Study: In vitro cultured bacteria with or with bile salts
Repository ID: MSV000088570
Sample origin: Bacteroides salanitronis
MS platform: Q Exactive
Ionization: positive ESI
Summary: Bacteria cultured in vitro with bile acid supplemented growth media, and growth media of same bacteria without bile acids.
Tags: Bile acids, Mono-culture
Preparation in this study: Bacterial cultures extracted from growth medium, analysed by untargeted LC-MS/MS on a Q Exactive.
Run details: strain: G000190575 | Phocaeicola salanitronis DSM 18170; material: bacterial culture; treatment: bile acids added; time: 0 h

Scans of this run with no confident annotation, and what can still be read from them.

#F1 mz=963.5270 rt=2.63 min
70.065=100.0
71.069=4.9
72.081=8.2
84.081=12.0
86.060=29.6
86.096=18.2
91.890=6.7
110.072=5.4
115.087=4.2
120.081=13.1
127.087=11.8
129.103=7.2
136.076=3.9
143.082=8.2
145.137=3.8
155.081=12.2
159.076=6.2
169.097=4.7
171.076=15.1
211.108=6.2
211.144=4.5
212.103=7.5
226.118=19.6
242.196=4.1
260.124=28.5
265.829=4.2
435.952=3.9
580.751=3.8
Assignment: Low-mass fragments fit 171.076 C7H11N2O3+, 159.076 C6H11N2O3+, 155.081 C7H11N2O2+, 143.082 C6H11N2O2+, 129.103 C6H13N2O+, 127.087 C6H11N2O+, 120.081 C8H10N+, 110.072 C5H8N3+, 86.096 C5H12N+, 86.060 C4H8NO+, 84.081 C5H10N+, 72.081 C4H10N+, 70.065 C4H8N+. Commonly read as 86.096 (leucine or isoleucine immonium), 70.065 (proline immonium), though other structures fit. No formula scored well. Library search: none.

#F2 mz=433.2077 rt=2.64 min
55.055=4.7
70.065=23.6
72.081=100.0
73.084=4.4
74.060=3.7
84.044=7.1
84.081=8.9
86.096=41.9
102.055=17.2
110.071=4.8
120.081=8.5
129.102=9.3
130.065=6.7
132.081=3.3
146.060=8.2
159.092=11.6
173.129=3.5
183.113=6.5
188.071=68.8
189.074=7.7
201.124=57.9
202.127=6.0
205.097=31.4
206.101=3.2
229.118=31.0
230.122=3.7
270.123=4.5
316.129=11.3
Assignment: Tentatively CC(C)C(N)C(=O)NC(CCC(=O)O)C(=O)NC(Cc1c[nH]c2ccccc12)C(=O)O or a related isomer (C21H28N4O6, [M+H]+). Class: Polypeptides.
Assigned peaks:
  55.055: C4H7+
  70.065: C4H8N+
  72.081: C4H10N+
  84.044: C4H6NO+
  84.081: C5H10N+
  86.096: C5H12N+
  102.055: C4H8NO2+
  110.071: C5H8N3+
  120.081: C8H10N+
  129.102: C6H13N2O+
  130.065: C9H8N+
  146.060: C9H8NO+
  159.092: C10H11N2+
  183.113: C9H15N2O2+
  188.071: C11H10NO2+
  201.124: C9H17N2O3+
  205.097: C11H13N2O2+
  229.118: C10H17N2O4+
  270.123: C15H16N3O2+
  316.129: C16H18N3O4+
Ranked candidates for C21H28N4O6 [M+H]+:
  CC(C)C(N)C(=O)NC(CCC(=O)O)C(=O)NC(Cc1c[nH]c2ccccc12)C(=O)O (34%)
  CC(C)C(NC(=O)C(N)CCC(=O)O)C(=O)NC(Cc1c[nH]c2ccccc12)C(=O)O (7%)
  something else (59%)

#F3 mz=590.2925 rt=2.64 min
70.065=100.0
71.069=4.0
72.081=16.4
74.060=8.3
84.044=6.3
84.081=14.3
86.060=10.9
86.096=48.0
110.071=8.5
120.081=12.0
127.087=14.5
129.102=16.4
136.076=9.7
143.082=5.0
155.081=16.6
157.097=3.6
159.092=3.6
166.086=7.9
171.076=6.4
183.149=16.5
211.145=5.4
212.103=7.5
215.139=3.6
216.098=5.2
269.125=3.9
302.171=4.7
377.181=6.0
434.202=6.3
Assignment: Ion formula probably C27H40N7O8+.
Assigned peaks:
  70.065: C4H8N+
  72.081: C4H10N+
  74.060: C3H8NO+
  84.044: C4H6NO+
  84.081: C5H10N+
  86.060: C4H8NO+
  86.096: C5H12N+
  110.071: C5H8N3+
  120.081: C8H10N+
  127.087: C6H11N2O+
  129.102: C6H13N2O+
  136.076: C8H10NO+
  143.082: C6H11N2O2+
  155.081: C7H11N2O2+
  166.086: C9H12NO2+
  171.076: C7H11N2O3+
  183.149: C10H19N2O+
  211.145: C11H19N2O2+
  212.103: C9H14N3O3+
  216.098: C8H14N3O4+
  302.171: C13H24N3O5+
  377.181: C18H25N4O5+
  434.202: C20H28N5O6+
